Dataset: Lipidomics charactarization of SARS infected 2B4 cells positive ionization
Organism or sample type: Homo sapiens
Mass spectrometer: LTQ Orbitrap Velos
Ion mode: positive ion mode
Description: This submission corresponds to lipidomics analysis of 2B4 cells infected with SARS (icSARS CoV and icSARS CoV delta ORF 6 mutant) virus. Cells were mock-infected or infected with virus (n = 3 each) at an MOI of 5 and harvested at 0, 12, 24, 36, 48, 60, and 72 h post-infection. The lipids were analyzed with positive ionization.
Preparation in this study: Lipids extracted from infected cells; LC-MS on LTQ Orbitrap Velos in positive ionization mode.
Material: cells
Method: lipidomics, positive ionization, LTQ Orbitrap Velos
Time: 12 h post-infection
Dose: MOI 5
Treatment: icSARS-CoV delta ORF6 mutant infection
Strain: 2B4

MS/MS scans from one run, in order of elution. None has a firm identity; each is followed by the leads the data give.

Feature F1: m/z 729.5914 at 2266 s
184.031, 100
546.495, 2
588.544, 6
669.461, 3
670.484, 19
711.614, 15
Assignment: Best ion formula, uncertain: C41H82N2O6P+. A better scan would help confirm this. Confidence 0.57.

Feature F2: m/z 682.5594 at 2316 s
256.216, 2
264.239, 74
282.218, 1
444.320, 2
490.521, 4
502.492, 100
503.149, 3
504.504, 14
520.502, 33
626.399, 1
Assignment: The ion is C40H76NO7+. A better scan would help confirm this.

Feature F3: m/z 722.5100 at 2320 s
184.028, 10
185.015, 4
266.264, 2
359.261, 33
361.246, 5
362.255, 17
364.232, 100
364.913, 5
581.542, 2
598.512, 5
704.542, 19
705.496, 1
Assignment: Best ion formula, uncertain: C41H73NO7P+.

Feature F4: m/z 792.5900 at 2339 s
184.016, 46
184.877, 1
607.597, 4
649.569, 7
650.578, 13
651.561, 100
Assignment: Best ion formula, uncertain: C46H83NO7P+. A better scan would help confirm this. Confidence 0.71.

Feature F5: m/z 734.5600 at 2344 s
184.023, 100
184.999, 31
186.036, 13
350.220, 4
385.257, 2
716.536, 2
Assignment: Tentative formulas, best first: C40H82NO6P2+ 0.43. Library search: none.

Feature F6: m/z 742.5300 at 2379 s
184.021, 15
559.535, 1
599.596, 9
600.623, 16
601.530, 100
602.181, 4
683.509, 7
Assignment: Best ion formula, uncertain: C39H78NNaO8P+. A better scan would help confirm this. Confidence 0.70.

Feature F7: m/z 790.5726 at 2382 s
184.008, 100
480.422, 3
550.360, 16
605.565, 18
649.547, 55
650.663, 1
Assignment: Best ion formula, uncertain: C46H81NO7P+. A better scan would help confirm this. Confidence 0.73.

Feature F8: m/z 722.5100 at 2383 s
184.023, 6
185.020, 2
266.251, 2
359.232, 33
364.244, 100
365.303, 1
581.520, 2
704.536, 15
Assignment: Best ion formula, uncertain: C41H73NO7P+. A better scan would help confirm this.

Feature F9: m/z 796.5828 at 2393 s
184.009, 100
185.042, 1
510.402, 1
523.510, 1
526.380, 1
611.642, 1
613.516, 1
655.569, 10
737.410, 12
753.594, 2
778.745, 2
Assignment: Best ion formula, uncertain: C45H83NO8P+.

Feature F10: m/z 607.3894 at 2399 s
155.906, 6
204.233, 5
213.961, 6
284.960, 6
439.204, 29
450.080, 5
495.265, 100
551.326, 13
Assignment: Precursor loses C4H8 to 551.326. C38H56O4P+; most likely C38H55O4P as [M+H]+. No structure assigned. Confidence 0.86.
Ranked candidates for C38H55O4P [M+H]+: CC(C)(C)c1ccc(OP(=O)(Oc2ccc(C(C)(C)C)cc2C(C)(C)C)Oc2ccc(C(C)(C)C)cc2C(C)(C)C)cc1 (in silico), p=0.16; (2-tert-butylphenyl) bis(2,4-ditert-butylphenyl) phosphate, CC(C)(C)c1ccc(OP(=O)(Oc2ccccc2C(C)(C)C)Oc2ccc(C(C)(C)C)cc2C(C)(C)C)c(C(C)(C)C)c1, p=0.04; other, p=0.80

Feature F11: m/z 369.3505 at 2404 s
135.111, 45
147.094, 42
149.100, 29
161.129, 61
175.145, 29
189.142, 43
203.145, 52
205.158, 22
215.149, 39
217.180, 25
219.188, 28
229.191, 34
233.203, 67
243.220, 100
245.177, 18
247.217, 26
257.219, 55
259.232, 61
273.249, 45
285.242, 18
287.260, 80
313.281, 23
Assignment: Best ion formula, uncertain: C27H45+. A better scan would help confirm this. Some main peaks are unassigned, so the spectrum may be mixed.

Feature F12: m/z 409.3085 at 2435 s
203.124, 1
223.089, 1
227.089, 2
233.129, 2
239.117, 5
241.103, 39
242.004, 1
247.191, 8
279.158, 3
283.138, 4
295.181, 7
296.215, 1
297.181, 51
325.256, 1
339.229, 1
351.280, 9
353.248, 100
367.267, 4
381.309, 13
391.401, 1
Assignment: Precursor loses C4H8 to 353.248. Best ion formula, uncertain: C28H41O2+. A better scan would help confirm this.

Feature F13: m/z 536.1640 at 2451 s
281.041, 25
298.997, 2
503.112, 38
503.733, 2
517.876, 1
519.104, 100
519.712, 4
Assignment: Likely siloxane background ion. A better scan would help confirm this. Confidence 0.93.

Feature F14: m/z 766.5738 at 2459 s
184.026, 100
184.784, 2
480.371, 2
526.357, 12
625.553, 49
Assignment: Precursor loses C2H8NO4P to 625.553. Best ion formula, uncertain: C44H81NO7P+.

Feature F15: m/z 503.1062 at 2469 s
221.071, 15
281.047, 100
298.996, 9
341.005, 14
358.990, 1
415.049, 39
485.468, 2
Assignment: Likely siloxane background ion. Confidence 0.95.

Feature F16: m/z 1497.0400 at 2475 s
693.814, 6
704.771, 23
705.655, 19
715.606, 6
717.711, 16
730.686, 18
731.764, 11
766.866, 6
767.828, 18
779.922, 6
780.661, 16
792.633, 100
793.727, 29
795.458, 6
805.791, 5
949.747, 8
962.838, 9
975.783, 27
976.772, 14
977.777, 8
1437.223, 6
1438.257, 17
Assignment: Best ion formula, uncertain: C83H152NO17P2+. A better scan would help confirm this. Some main peaks are unassigned, so the spectrum may be mixed.

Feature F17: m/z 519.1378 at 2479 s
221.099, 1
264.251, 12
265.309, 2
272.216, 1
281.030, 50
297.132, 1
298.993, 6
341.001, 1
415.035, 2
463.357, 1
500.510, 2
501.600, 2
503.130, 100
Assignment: Likely siloxane background ion. A better scan would help confirm this. Confidence 0.93.

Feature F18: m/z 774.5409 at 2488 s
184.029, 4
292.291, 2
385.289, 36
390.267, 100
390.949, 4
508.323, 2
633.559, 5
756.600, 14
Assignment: Best ion formula, uncertain: C45H77NO7P+. A better scan would help confirm this. Confidence 0.80.

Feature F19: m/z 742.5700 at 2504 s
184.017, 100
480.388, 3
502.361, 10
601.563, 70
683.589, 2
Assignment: Best ion formula, uncertain: C42H81NO7P+. A better scan would help confirm this.

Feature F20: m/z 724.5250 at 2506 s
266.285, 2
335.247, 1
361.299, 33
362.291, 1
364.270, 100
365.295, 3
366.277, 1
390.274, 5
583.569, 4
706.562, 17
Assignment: The ion is C41H75NO7P+. A better scan would help confirm this.

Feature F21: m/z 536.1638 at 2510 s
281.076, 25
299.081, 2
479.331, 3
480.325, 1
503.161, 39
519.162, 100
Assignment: Likely siloxane background ion. A better scan would help confirm this. Confidence 0.93.

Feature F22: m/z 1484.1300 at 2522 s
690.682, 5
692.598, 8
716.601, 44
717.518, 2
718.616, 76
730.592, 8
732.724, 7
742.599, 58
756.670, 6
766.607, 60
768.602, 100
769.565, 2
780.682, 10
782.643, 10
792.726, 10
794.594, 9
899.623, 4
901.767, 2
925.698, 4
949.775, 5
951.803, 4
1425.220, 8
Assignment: Best ion formula, uncertain: C84H161N2O14P2+. This ion alone may not settle the call. Some main peaks are unassigned, so the spectrum may be mixed.
